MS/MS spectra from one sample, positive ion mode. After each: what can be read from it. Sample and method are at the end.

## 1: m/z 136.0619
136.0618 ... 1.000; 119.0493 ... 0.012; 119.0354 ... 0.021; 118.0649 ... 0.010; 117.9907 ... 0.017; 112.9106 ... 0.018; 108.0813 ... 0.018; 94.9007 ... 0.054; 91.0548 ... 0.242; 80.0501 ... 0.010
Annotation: Ion formula C5H6N5+; adduct and structure open. Observed at 4.2 min.

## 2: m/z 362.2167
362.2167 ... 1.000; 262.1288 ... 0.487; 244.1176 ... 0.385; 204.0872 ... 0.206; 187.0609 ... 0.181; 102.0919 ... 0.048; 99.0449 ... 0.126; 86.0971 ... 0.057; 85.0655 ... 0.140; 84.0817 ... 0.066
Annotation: Ion C17H32NO7+, likely [M+H]+ of C17H31NO7; structure open. (p = 0.83). Observed at 4.2 min.
Peaks: 362.2167 = C17H32NO7+ (precursor); 262.1288 = C11H20NO6+; 244.1176 = C11H18NO5+; 204.0872 = C8H14NO5+; 187.0609 = C8H11O5+; 102.0919 = C5H12NO+; 99.0449 = C5H7O2+; 86.0971 = C5H12N+; 85.0655 = C5H9O+; 84.0817 = C5H10N+

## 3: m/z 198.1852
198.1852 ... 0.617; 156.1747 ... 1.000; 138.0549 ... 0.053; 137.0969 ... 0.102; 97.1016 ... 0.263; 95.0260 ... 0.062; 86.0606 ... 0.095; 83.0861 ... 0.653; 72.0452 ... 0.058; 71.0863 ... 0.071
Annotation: Ion C12H24NO+, likely [M+H]+ of C12H23NO; structure open. (p = 0.85). Observed at 4.1 min.
Peaks: 198.1852 = C12H24NO+ (precursor); 156.1747 = C10H22N+ (C2H2O lost); 97.1016 = C7H13+; 86.0606 = C4H8NO+; 83.0861 = C6H11+; 72.0452 = C3H6NO+; 71.0863 = C5H11+

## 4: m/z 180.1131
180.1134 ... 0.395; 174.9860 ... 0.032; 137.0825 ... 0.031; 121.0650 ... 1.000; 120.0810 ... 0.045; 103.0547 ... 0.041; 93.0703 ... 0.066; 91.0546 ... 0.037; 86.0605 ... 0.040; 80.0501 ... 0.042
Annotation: Ion C9H14N3O+, likely [M+H]+ of C9H13N3O; structure open. (p = 0.85). Observed at 4.1 min.
Peaks: 180.1134 = C9H14N3O+ (precursor); 121.0650 = C8H9O+ (CH5N3 lost); 120.0810 = C8H10N+ (CH4N2O lost); 103.0547 = C8H7+ (CH7N3O lost); 93.0703 = C7H9+ (C2H5N3O lost); 86.0605 = C4H8NO+ (C5H6N2 lost); 80.0501 = C5H6N+

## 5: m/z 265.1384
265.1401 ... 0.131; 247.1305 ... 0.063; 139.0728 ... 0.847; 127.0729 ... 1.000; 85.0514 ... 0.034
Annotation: Tentatively Nc1nc(N)nc(NCNc2nc(N)nc(N)n2)n1 or a related isomer (C7H12N12, [M+H]+). (p = 0.51). Observed at 4.6 min.
Candidates for C7H12N12 [M+H]+, with the chance of each: Nc1nc(N)nc(NCNc2nc(N)nc(N)n2)n1, p=0.42; something else, p=0.58

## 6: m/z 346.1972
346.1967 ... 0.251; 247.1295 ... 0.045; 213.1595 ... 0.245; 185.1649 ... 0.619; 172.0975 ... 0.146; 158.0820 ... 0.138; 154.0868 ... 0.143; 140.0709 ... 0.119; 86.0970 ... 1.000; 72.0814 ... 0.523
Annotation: Ion C15H28N3O6+, likely [M+H]+ of C15H27N3O6; structure open. Likely class: Polypeptides. (p = 0.95). Observed at 4.5 min.
Candidates for C15H27N3O6 [M+H]+, with the chance of each: Leu-Val-Asp, CC(C)CC(N)C(=O)NC(C(=O)NC(CC(=O)O)C(=O)O)C(C)C, p=0.30; Ile-Val-Asp, CCC(C)C(N)C(=O)NC(C(=O)NC(CC(=O)O)C(=O)O)C(C)C, p=0.10; something else, p=0.60
Peaks: 346.1967 = C15H28N3O6+ (precursor); 247.1295 = C10H19N2O5+ (C5H9NO lost); 213.1595 = C11H21N2O2+; 185.1649 = C10H21N2O+; 172.0975 = C8H14NO3+; 158.0820 = C7H12NO3+; 154.0868 = C8H12NO2+; 140.0709 = C7H10NO2+; 86.0970 = C5H12N+; 72.0814 = C4H10N+

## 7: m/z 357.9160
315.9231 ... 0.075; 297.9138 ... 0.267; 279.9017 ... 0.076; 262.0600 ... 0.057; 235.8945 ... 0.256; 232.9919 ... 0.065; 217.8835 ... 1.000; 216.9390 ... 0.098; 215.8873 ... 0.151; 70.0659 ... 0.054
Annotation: Likely inorganic or metal-containing ion. (p = 0.65). Observed at 4.5 min.

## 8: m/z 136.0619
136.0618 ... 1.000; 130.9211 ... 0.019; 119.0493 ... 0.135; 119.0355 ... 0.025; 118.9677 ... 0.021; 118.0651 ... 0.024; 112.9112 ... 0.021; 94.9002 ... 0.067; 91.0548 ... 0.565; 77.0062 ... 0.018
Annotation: Ion formula C5H6N5+; adduct and structure open. Observed at 4.7 min.

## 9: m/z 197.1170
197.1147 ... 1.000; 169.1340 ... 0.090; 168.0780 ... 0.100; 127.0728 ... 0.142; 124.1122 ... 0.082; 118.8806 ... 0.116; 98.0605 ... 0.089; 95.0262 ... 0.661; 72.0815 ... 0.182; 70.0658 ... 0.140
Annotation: Low-mass fragments fit 124.1122 C8H14N+. Observed at 4.2 min.

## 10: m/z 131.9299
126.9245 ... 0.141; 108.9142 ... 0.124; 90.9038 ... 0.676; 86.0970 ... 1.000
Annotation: Likely inorganic or metal-containing ion. (p = 0.80). Observed at 4.7 min.

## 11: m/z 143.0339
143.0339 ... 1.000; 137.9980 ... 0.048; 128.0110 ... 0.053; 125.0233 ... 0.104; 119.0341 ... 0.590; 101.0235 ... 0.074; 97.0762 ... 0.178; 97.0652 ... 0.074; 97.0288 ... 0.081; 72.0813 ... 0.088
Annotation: Ion formula C6H7O4+; adduct and structure open. Observed at 4.5 min.

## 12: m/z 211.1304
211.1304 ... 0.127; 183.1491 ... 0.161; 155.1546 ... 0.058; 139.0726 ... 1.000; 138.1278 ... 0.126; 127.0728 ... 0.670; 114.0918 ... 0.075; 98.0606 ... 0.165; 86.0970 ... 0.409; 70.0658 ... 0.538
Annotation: Low-mass fragments fit 138.1278 C9H16N+, 86.0970 C5H12N+. Commonly read as 86.0970 (leucine or isoleucine immonium), though other structures fit. Observed at 4.5 min.

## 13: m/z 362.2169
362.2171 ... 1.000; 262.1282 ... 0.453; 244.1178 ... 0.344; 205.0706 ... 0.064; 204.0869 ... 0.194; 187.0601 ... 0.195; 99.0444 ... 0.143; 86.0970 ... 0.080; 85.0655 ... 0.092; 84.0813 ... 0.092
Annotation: Ion C17H32NO7+, likely [M+H]+ of C17H31NO7; structure open. (p = 0.83). Observed at 4.6 min.
Peaks: 362.2171 = C17H32NO7+ (precursor); 262.1282 = C11H20NO6+; 244.1178 = C11H18NO5+; 205.0706 = C8H13O6+; 204.0869 = C8H14NO5+; 187.0601 = C8H11O5+; 99.0444 = C5H7O2+; 86.0970 = C5H12N+; 85.0655 = C5H9O+; 84.0813 = C5H10N+

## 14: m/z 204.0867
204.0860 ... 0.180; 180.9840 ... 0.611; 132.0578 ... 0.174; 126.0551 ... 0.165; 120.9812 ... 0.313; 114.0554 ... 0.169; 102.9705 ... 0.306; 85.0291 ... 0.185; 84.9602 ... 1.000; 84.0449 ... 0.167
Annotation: Ion formula C8H14NO5+; adduct and structure open. Some main peaks are unassigned, so the spectrum may be mixed. Observed at 4.5 min.

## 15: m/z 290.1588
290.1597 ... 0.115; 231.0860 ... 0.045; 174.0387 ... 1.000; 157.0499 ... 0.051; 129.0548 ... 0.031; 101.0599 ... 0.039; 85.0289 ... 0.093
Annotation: Low-mass fragments fit 157.0499 C7H9O4+, 85.0289 C4H5O2+. Observed at 4.2 min.

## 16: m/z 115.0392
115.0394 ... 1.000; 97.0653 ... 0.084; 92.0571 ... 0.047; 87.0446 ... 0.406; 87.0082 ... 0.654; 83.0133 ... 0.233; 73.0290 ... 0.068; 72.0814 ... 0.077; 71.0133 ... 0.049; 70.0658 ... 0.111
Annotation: Losses from the precursor: CO to 87.0446, C2H4 to 87.0082, CH4O to 83.0133, C2H2O to 73.0290. Low-mass fragments fit 87.0446 C4H7O2+, 87.0082 C3H3O3+, 83.0133 C4H3O2+, 73.0290 C3H5O2+, 71.0133 C3H3O2+. Observed at 4.6 min.

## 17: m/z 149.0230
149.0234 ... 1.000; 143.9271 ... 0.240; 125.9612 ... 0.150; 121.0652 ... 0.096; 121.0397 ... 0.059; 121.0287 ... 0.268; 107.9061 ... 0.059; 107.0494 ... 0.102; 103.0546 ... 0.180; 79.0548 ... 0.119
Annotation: Best ion formula, uncertain: C8H5O3+. Observed at 4.1 min.

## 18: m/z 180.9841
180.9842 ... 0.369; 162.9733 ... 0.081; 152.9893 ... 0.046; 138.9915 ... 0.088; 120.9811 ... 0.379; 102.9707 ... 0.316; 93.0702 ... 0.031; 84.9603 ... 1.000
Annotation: Likely calcium adduct ion: CaC3H9O4S+. (p = 0.82). Observed at 4.6 min.

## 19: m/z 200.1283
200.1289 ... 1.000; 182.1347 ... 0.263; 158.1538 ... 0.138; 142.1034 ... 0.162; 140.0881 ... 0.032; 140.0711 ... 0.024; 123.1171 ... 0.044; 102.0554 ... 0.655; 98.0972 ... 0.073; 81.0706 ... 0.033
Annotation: Best ion formula, uncertain: C10H18NO3+. (p = 0.58). Observed at 4.6 min.
Peaks: 200.1289 = C10H18NO3+ (precursor); 123.1171 = C9H15+ (CH3NO3 lost); 102.0554 = C4H8NO2+ (C6H10O lost); 98.0972 = C6H12N+; 81.0706 = C6H9+

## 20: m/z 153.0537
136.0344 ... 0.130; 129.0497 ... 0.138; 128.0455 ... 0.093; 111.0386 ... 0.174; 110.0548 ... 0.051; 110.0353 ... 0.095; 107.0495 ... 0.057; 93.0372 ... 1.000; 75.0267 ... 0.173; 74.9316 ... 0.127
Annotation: Low-mass fragments fit 110.0353 C4H4N3O+, 107.0495 C7H7O+. Observed at 4.3 min.

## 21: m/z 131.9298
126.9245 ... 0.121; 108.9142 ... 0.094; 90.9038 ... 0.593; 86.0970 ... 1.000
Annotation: Likely inorganic or metal-containing ion. A better scan would help confirm this. (p = 0.78). Observed at 4.2 min.

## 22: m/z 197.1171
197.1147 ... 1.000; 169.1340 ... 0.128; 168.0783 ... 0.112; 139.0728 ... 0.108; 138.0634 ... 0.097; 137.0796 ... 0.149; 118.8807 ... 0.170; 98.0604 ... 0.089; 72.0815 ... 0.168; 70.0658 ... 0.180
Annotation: Unassigned. Observed at 4.6 min.

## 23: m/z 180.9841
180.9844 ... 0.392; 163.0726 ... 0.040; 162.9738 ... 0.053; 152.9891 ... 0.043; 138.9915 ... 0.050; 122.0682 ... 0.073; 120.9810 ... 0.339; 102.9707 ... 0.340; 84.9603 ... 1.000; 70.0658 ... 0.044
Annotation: Likely calcium adduct ion: CaC3H9O4S+. (p = 0.82). Observed at 4.2 min.

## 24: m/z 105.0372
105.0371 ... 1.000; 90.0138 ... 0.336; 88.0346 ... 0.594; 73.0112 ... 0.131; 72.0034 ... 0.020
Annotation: Ion C4H9OS+, likely [M+H]+ of C4H8OS; structure open. (p = 0.88). Observed at 4.2 min.
Peaks: 105.0371 = C4H9OS+ (precursor); 73.0112 = C3H5S+ (CH4O lost)

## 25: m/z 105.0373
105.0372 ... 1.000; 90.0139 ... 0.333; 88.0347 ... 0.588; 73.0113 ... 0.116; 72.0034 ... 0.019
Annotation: Ion C4H9OS+, likely [M+H]+ of C4H8OS; structure open. (p = 0.88). Observed at 4.6 min.
Peaks: 105.0372 = C4H9OS+ (precursor); 73.0113 = C3H5S+ (CH4O lost)

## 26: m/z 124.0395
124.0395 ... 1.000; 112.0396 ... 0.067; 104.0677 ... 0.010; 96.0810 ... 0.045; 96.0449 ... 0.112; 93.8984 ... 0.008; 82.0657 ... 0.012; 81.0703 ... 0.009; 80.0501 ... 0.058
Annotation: Ion C6H6NO2+, likely [M+H]+ of C6H5NO2; structure open. (p = 0.78). Observed at 4.3 min.
Peaks: 124.0395 = C6H6NO2+ (precursor); 96.0449 = C5H6NO+ (CO lost); 80.0501 = C5H6N+ (CO2 lost)

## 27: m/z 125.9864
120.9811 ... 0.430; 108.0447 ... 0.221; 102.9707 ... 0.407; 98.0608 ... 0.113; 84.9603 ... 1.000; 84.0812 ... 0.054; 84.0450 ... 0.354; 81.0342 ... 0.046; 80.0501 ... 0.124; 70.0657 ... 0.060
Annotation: Likely calcium adduct ion: CaC3H4NO2+. (p = 0.65). Observed at 4.4 min.

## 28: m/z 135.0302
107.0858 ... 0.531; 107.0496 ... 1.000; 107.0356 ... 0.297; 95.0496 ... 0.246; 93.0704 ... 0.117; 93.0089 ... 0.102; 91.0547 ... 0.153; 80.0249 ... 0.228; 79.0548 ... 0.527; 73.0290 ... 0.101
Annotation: Losses from the precursor: CO to 107.0356. Low-mass fragments fit 107.0356 C4H3N4+, 80.0249 C3H2N3+, 73.0290 C3H5O2+. Observed at 4.1 min.

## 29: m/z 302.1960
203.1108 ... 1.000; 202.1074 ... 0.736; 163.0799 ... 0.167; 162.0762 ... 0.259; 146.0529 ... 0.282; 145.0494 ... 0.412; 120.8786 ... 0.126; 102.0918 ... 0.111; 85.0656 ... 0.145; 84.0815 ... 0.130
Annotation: Best ion formula, uncertain: C15H28NO5+. (p = 0.69). Observed at 4.1 min.
Candidates for C15H27NO5 [M+H]+, with the chance of each: CC1(C)CC(O)CC(C)(C)N1C(CCCC(=O)O)C(=O)O (in silico), p=0.06; CC1(C)CC(O)CC(C)(C)N1CCOC(=O)CCOC=O, p=0.05; CC1(C)CC(O)CC(C)(C)N1CCOC(=O)CCC(=O)O, p=0.03; something else, p=0.86
Peaks: 202.1074 = C9H16NO4+; 162.0762 = C6H12NO4+; 145.0494 = C6H9O4+; 102.0918 = C5H12NO+; 85.0656 = C5H9O+; 84.0815 = C5H10N+

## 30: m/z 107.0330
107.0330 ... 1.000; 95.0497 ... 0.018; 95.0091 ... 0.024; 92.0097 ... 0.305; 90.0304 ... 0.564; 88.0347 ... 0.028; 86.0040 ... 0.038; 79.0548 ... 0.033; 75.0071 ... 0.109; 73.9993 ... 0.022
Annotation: Losses from the precursor: CH4O to 75.0071. Observed at 4.3 min.

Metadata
Listed for the study as a whole: Fungi, Bacteria, Eukaryota
Preparation in this study: Sediment extracts analysed by UHPLC coupled to Q Exactive Orbitrap mass spectrometer.
Material: ocean sediment
Method: UHPLC Q Exactive Orbitrap
Project: Ocean Sediments
